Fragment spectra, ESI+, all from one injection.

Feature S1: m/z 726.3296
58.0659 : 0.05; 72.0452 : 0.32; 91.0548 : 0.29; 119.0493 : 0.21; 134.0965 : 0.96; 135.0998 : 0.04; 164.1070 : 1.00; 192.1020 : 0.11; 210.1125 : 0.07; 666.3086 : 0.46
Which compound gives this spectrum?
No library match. Candidate ion formulas, none certain: C30H52N3O17+ 0.09. Neutral losses: C2H4O2 to 666.3086. Small ions: 164.1070 C10H14NO+, 134.0965 C9H12N+, 91.0548 C7H7+. Commonly read as 91.0548 (benzyl or tropylium), though other structures fit. Collision energy 27.5.

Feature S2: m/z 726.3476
71.0862 : 0.53 "C5H11+"; 91.0547 : 0.88 "C7H7+"; 99.0810 : 0.44 "C6H11O+"; 116.1073 : 0.64 "C6H14NO+"; 118.0652 : 0.46 "C8H8N+"; 133.0650 : 0.45 "C9H9O+"; 133.1011 : 0.58 "C10H13+"; 136.0758 : 0.88 "C8H10NO+"; 182.0817 : 0.44 "C9H12NO3+"; 280.1540 : 1.00 "C15H22NO4+"
Which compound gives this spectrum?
Ion formula probably C39H52NO12+. Confidence 0.57. Collision energy 27.5.
Candidates for C39H53NO13 [M+H-H2O]+, with the chance of each: CCCCCC(=O)NC(c1ccccc1)C(O)C(=O)OC1CC2(O)C(O)C3C4(OC(C)=O)COC4CC(O)C3(C)C(=O)C(OC(C)=O)C(=C1C)C2(C)C (in silico): 11% | something else: 89%

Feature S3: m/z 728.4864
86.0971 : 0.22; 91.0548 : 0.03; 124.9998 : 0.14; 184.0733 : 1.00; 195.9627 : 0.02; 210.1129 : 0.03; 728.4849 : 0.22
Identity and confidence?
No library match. Candidate ion formulas, none certain: C39H71NO9P+ 0.41. Collision energy 27.5.

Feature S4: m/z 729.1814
72.0451 : 0.03; 91.0547 : 0.04; 121.0286 : 0.09 "C7H5O2+"; 134.0965 : 0.06; 135.0998 : 0.04; 164.1070 : 0.14; 165.1107 : 0.08; 535.1027 : 0.05 "C31H19O9+"; 567.1284 : 1.00 "C32H23O10+"; 729.1804 : 0.20 "C38H33O15+ precursor"
Identity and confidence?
[M+H]+ of C38H32O15; a weak lead is COc1cc(O)c2c(=O)cc(-c3ccc(OC)c(-c4c(OC5OC(CO)C(O)C(O)C5O)cc(O)c5c(=O)cc(-c6ccc(O)cc6)oc45)c3)oc2c1 or something close to it. Confidence 0.52. Collision energy 27.5.

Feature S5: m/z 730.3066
91.0547 : 1.00 "C7H7+"; 131.0492 : 0.32 "C9H7O+"; 195.1169 : 0.31 "C15H15+"; 210.1125 : 0.47 "C11H16NO3+"; 237.1275 : 0.31 "C17H17O+"; 325.1413 : 0.37; 385.1647 : 0.31 "C22H25O6+"; 445.1874 : 0.50 "C24H29O8+"; 505.2064 : 0.93 "C26H33O10+"; 672.3134 : 0.32 "C36H48O12+•"
What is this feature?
Ion formula probably C37H48NO14+. Confidence 0.60. Collision energy 27.5.

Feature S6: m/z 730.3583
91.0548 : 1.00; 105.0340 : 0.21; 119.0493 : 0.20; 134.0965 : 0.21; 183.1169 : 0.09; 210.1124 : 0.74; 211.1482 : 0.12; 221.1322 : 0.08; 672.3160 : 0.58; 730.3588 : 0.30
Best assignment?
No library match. Candidate ion formulas, none certain: C42H52NO10+ 0.50. Small ions: 134.0965 C9H12N+, 91.0548 C7H7+. Commonly read as 91.0548 (benzyl or tropylium), though other structures fit. Collision energy 27.5.

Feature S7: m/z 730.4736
67.0551 : 0.46 "C5H7+"; 79.0549 : 0.34 "C6H7+"; 81.0706 : 0.70 "C6H9+"; 93.0704 : 0.49 "C7H9+"; 95.0861 : 0.19 "C7H11+"; 121.1014 : 0.33 "C9H13+"; 123.1171 : 0.19 "C9H15+"; 133.1012 : 0.20 "C10H13+"; 475.3420 : 0.51 "C29H47O5+"; 533.3837 : 1.00 "C32H53O6+"
What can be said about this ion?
Likely formula C38H64O12 ([M+NH4]+, ion C38H68NO12+). Confidence 0.72. Collision energy 27.5.

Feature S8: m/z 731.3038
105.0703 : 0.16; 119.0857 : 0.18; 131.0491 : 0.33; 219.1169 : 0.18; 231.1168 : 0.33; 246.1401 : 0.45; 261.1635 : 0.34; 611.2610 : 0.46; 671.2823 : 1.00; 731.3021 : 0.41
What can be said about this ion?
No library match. Candidate ion formulas, none certain: C39H48NaO12+ 0.32. Neutral losses: C2H4O2 to 671.2823. Small ions: 119.0857 C9H11+, 105.0703 C8H9+. Collision energy 27.5.

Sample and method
Study organism: Taxus wallichiana var. chinensis
Mass spectrometer: Q Exactive
Project: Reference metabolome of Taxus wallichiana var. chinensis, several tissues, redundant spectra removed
